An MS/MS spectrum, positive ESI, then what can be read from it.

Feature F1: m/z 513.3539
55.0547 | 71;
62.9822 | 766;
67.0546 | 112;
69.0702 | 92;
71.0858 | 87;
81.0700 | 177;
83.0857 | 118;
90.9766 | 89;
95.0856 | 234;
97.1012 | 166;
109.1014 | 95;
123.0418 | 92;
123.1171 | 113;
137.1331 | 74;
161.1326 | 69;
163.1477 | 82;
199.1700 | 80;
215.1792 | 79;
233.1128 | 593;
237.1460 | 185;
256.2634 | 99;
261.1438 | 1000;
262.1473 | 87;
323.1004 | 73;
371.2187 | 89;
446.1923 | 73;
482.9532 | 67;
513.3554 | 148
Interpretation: Tentative composition C27H49N2O7+. A better scan would help confirm this. RT = 7.0 min

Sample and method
Source: Homo sapiens
Instrument: Q Exactive
Study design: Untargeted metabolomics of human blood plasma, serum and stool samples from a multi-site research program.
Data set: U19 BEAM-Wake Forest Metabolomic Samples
